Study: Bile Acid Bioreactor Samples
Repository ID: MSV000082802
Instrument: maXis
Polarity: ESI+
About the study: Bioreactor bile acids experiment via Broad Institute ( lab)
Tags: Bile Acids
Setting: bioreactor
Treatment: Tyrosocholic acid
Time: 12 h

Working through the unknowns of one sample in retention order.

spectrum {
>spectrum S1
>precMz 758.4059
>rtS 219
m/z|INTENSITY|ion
217.1335|13|C13H17N2O+
227.1023|20|
245.1281|13|C14H17N2O2+
268.1656|10|C13H22N3O3+
344.1815|100|
345.1849|18|
491.2494|7|
588.3014|32|
589.3052|12|
758.4080|8|C37H56N7O10+ precursor
}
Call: Likely formula C37H55N7O10 ([M+H]+, ion C37H56N7O10+). Class: Carboxylic acids and derivatives. Estimated probability 0.88.
Candidates for C37H55N7O10 [M+H]+, with the chance of each: CC(NC(=O)C(N)C(C)C)C(=O)N1CCCC1C(=O)NC(Cc1ccccc1)C(=O)N1CCCC1C(=O)NC(CCC(=O)O)C(=O)NC(C(=O)O)C(C)C (in silico), p=0.22; something else, p=0.78

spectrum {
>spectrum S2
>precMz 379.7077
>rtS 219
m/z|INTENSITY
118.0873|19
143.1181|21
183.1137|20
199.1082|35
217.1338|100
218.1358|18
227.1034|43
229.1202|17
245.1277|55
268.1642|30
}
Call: By mass alone: 118.0873 C5H12NO2+. No confident formula. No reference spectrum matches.

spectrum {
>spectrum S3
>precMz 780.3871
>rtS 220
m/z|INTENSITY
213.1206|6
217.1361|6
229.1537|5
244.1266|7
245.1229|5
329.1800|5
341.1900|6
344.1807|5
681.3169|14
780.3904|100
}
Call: Likely formula C37H55N7O10 ([M+Na]+, ion C37H55N7NaO10+). This ion alone may not settle the call. Estimated probability 0.81.

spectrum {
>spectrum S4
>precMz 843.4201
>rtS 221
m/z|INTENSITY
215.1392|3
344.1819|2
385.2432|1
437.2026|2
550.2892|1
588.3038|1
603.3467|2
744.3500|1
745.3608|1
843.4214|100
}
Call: Likely formula C38H60N8O12 ([M+Na]+, ion C38H60N8NaO12+). This ion alone may not settle the call. Estimated probability 0.84.

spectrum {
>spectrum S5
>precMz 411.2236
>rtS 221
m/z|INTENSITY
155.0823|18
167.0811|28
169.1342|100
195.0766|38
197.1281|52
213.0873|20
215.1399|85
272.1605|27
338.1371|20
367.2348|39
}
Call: Losses from the precursor: CO2 to 367.2348. Ranked ion formulas (unconfirmed): C19H31N4O6+ (score 0.08, explains 89%). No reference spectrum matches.

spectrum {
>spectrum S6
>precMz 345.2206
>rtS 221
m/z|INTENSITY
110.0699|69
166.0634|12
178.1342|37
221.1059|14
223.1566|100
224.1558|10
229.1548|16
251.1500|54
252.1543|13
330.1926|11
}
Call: Reads as magnesium adduct ion (MgC13H34N2O5Na+). Estimated probability 0.51.

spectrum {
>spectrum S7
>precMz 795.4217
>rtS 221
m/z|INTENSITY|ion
86.0977|6|C5H12N+
230.1137|100|
231.1167|10|
329.1830|11|
354.1637|21|
439.2599|17|
467.2466|40|
468.2562|10|
566.3220|20|
567.3268|7|
}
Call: Likely formula C36H58N8O12 ([M+H]+, ion C36H59N8O12+). Estimated probability 0.75.
Candidates for C36H58N8O12 [M+H]+, with the chance of each: CCC(C)C(NC(=O)C(CCC(=O)O)NC(=O)C(CC(C)C)NC(=O)C1CCC(=O)N1)C(=O)NC(C(=O)N1CCCC1C(=O)NC(CC(N)=O)C(=O)O)C(C)C (in silico), p=0.08; CCC(C)C(NC(=O)C1CCC(=O)N1)C(=O)NC(CCC(=O)O)C(=O)NC(C(=O)NC(C(=O)N1CCCC1C(=O)NC(CC(N)=O)C(=O)O)C(C)C)C(C)CC (in silico), p=0.03; something else, p=0.89

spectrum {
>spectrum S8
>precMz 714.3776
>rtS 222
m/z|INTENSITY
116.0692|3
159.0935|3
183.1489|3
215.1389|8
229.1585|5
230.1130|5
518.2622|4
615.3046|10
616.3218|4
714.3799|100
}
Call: By mass alone: 116.0692 C5H10NO2+. No confident formula. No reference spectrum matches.

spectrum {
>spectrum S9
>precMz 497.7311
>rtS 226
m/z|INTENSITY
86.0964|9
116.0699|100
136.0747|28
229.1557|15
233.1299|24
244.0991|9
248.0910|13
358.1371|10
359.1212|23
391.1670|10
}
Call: By mass alone: 116.0699 C5H10NO2+, 86.0964 C5H12N+. No confident formula. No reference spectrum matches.

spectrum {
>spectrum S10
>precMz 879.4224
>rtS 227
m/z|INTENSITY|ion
198.0880|11|C8H12N3O3+
233.1339|18|
234.1407|15|
244.0909|25|
261.1224|55|
376.1836|100|
377.1887|29|
391.1637|40|
504.2536|30|
764.3627|13|
}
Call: Likely formula C43H58N8O12 ([M+H]+, ion C43H59N8O12+). Estimated probability 0.87.

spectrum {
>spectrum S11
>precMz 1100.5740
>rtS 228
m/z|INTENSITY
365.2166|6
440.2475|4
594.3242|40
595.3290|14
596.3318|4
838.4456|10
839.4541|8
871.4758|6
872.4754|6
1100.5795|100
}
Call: The ion is C55H78N11O13+.

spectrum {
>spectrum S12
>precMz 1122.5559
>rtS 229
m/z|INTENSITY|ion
233.0679|6|
244.1318|10|
245.1112|8|
504.3051|6|
677.7956|6|
1012.4842|8|
1105.5454|9|C55H74N10NaO13+ loss of NH3
1113.9973|6|
1119.5874|6|
1122.5631|100|C55H77N11NaO13+ precursor
}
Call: Tentatively CCC(C)C(NC(=O)C1CCCN1C(=O)CNC(=O)C1CCCN1C(=O)C(Cc1ccccc1)NC(=O)C1CCCN1C(=O)C(Cc1ccc(O)cc1)NC(=O)C(N)C(C)C)C(=O)N1CCCC1C(=O)NC(CC(N)=O)C(=O)O or a related isomer (C55H77N11O13, [M+Na]+). This ion alone may not settle the call. Estimated probability 0.54.

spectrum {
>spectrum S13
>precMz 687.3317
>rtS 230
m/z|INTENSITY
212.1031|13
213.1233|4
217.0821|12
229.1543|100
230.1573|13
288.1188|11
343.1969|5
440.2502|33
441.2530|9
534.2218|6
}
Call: No confident formula. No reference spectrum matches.

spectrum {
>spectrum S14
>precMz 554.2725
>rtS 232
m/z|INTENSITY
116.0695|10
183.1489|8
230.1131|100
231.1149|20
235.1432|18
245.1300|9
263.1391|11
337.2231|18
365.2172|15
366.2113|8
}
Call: By mass alone: 116.0695 C5H10NO2+. Ranked ion formulas (unconfirmed): C31H40NO8+ (score 0.08, explains 96%). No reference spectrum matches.

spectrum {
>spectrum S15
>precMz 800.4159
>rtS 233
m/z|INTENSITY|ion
195.1136|15|C10H15N2O2+
213.1226|25|C10H17N2O3+
227.0991|20|C5H15N4O6+
230.1143|19|
244.1317|13|
344.1812|100|
345.1833|29|
391.1963|29|
457.2460|14|
588.3013|20|
}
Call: Likely formula C39H57N7O11 ([M+H]+, ion C39H58N7O11+). Estimated probability 0.89.

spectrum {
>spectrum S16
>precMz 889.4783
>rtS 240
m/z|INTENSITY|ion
229.1567|9|
245.1287|10|
263.1396|5|C14H19N2O3+
360.1889|10|
383.2302|100|
384.2321|18|
428.2214|6|
627.3506|28|
628.3522|14|
889.4822|19|C46H65N8O10+ precursor
}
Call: Tentatively CCC(C)C(NC(=O)C1CCCN1C(=O)CNC(=O)C1CCCN1C(=O)C(Cc1ccccc1)NC(=O)C1CCCN1C(=O)C(Cc1ccc(O)cc1)NC(=O)C(N)C(C)C)C(=O)O or a related isomer (C46H64N8O10, [M+H]+). Class: Carboxylic acids and derivatives. Estimated probability 0.51.
Candidates for C46H64N8O10 [M+H]+, with the chance of each: CCC(C)C(NC(=O)C1CCCN1C(=O)CNC(=O)C1CCCN1C(=O)C(Cc1ccccc1)NC(=O)C1CCCN1C(=O)C(Cc1ccc(O)cc1)NC(=O)C(N)C(C)C)C(=O)O, p=0.38; something else, p=0.62

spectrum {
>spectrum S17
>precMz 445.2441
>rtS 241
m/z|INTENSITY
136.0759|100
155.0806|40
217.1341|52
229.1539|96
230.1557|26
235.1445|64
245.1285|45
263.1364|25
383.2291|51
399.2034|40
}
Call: Losses from the precursor: C2H6O to 399.2034. No confident formula. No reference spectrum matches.

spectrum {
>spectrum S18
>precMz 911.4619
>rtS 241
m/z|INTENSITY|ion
211.1002|5|
217.1207|9|
218.1296|5|C12H16N3O+
226.1195|6|
230.1115|6|
301.1642|5|
520.2450|5|
644.2938|4|
909.4333|4|
911.4575|100|C46H64N8NaO10+ precursor
}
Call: Tentatively CCC(C)C(NC(=O)C1CCCN1C(=O)CNC(=O)C1CCCN1C(=O)C(Cc1ccccc1)NC(=O)C1CCCN1C(=O)C(Cc1ccc(O)cc1)NC(=O)C(N)C(C)C)C(=O)O or a related isomer (C46H64N8O10, [M+Na]+). Class: Carboxylic acids and derivatives. This ion alone may not settle the call. Estimated probability 0.51.

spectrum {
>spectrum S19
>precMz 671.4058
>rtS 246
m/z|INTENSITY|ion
171.1157|10|C13H15+
199.1087|16|C9H15N2O3+
217.1321|12|
245.1148|100|
246.1122|11|C14H16NO3+
376.2229|13|
397.2437|16|
473.2734|48|
474.2785|11|
583.3235|27|C30H43N6O6+ loss of C5H12O
}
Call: Likely formula C35H54N6O7 ([M+H]+, ion C35H55N6O7+). This scan alone may not settle the call. Estimated probability 0.72.
Candidates for C35H54N6O7 [M+H]+, with the chance of each: CC(C)CC(NC(=O)C(Cc1ccccc1)NC(=O)C1CCCN1C(=O)C1CCCN1C(=O)C(NC(=O)C(N)C(C)C)C(C)C)C(=O)O, p=0.41; CCC(C)C(NC(=O)C(Cc1ccccc1)NC(=O)C1CCCN1C(=O)C1CCCN1C(=O)C(NC(=O)C(N)C(C)C)C(C)C)C(=O)O (in silico), p=0.04; something else, p=0.55

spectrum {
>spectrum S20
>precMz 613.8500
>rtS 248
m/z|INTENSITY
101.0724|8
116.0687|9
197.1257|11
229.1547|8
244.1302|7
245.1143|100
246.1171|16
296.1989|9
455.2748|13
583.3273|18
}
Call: By mass alone: 116.0687 C5H10NO2+, 101.0724 C4H9N2O+. No confident formula. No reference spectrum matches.

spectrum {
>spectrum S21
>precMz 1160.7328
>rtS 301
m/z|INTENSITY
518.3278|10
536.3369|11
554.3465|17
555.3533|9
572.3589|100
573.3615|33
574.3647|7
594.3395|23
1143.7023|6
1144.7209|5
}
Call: The ion is C66H102N3O14+. This ion alone may not settle the call. Much of the strong signal is not assigned to this ion.

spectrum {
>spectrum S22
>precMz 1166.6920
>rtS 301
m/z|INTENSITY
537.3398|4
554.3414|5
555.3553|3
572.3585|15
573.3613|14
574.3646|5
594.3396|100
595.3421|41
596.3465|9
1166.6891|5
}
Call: Ion formula probably C66H98N2NaO14+. What was isolated is the M+1 isotope of that ion.

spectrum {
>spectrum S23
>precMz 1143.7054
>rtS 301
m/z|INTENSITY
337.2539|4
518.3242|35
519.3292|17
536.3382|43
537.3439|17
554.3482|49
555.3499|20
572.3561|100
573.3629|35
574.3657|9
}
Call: The ion is C66H99N2O14+. Much of the strong signal is not assigned to this ion.

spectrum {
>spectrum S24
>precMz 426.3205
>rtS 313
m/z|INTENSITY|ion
133.0987|13|
145.0997|15|C11H13+
159.1145|14|
211.1468|17|C16H19+
213.1691|22|
241.1947|18|
245.1562|17|
247.1672|18|
355.2644|100|C24H35O2+ loss of H9NO3
356.2703|29|
}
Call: [M+NH4]+ of C24H40O5; probably cholic acid, CC(CCC(=O)O)C1CCC2C3C(O)CC4CC(O)CCC4(C)C3CC(O)C12C or a near isomer. Class: Steroids and steroid derivatives. Estimated probability 0.75.
Candidates for C24H40O5 [M+NH4]+, with the chance of each: 1beta,3alpha,7alpha-Trihydroxy-5beta-cholan-24-oic Acid, CC(CCC(=O)O)C1CCC2C3C(O)CC4CC(O)CC(O)C4(C)C3CCC12C, p=0.05; avicholic acid, CC(CCC(=O)O)C1C(O)CC2C3C(O)CC4CC(O)CCC4(C)C3CCC21C, p=0.04; cholic acid, CC(CCC(=O)O)C1CCC2C3C(O)CC4CC(O)CCC4(C)C3CC(O)C12C, p=0.03; something else, p=0.88

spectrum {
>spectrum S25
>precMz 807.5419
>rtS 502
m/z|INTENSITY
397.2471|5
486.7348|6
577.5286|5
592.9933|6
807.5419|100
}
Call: The ion is C40H80NaO14+. This ion alone may not settle the call.

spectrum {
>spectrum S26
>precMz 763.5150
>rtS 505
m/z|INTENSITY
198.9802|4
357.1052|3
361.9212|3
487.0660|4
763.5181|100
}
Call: Ion formula probably C38H76NaO13+. This scan alone may not settle the call.

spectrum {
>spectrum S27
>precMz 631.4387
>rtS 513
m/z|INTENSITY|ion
223.1131|2|
283.2776|2|C19H36F+
450.8467|2|
631.4397|100|C38H60FO6+ precursor
}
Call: Tentatively dexamethasone palmitate, CCCCCCCCCCCCCCCC(=O)OCC(=O)C1(O)C(C)CC2C3CCC4=CC(=O)C=CC4(C)C3(F)C(O)CC21C or a related isomer (C38H59FO6, [M+H]+). Estimated probability 0.52.
Candidates for C38H59FO6 [M+H]+, with the chance of each: dexamethasone palmitate, CCCCCCCCCCCCCCCC(=O)OCC(=O)C1(O)C(C)CC2C3CCC4=CC(=O)C=CC4(C)C3(F)C(O)CC21C, p=0.49; something else, p=0.51

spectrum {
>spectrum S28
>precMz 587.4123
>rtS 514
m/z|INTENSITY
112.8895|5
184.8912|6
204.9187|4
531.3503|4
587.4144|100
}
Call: The ion is C30H60NaO9+. This ion alone may not settle the call.

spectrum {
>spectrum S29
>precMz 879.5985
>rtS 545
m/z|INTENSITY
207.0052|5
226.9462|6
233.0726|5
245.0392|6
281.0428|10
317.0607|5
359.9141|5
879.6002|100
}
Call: Ion formula probably C44H88NaO15+. This ion alone may not settle the call.

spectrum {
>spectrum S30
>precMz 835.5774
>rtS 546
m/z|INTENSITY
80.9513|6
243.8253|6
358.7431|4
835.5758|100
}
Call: Ion formula probably C42H84NaO14+. This ion alone may not settle the call.

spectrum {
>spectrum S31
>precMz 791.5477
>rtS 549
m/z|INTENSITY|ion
109.0993|2|
311.2948|4|C20H39O2+
312.2951|2|
364.8890|2|
791.5474|100|C40H80NaO13+ precursor
}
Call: Likely formula C40H80O13 ([M+Na]+, ion C40H80NaO13+). This ion alone may not settle the call. Estimated probability 0.80.

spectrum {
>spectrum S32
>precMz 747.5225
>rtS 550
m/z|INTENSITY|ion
209.9926|3|
271.9815|3|
311.2921|3|C20H39O2+
339.9603|3|
747.5222|100|C38H76NaO12+ precursor
}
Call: Ion formula probably C38H76NaO12+. This scan alone may not settle the call. Estimated probability 0.70.
Candidates for C38H76O12 [M+Na]+, with the chance of each: CCCCCCCCCCCCCCCCCC(=O)OCCOCCOCCOCCOCCOCCOCCOCCOCCOCCO, p=0.26; something else, p=0.74

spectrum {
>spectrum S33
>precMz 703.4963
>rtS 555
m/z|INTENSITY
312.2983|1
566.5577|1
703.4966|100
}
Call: The ion is C36H72NaO11+. This ion alone may not settle the call.

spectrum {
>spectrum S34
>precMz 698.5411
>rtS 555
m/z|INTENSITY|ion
133.0844|7|C6H13O3+
137.1107|4|
177.1095|4|
194.9991|7|
221.1414|4|
284.8289|6|
311.2951|100|C20H39O2+
312.2981|21|
399.3401|5|
}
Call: Tentatively CCCCCCCCCCCCCCCCCC(=O)OCCOCCOCCOCCOCCOCCOCCOCCOCCO or a related isomer (C36H72O11, [M+NH4]+). Class: Fatty Acyls. Estimated probability 0.68.
Candidates for C36H72O11 [M+NH4]+, with the chance of each: CCCCCCCCCCCCCCCCCC(=O)OCCOCCOCCOCCOCCOCCOCCOCCOCCO, p=0.68; something else, p=0.32
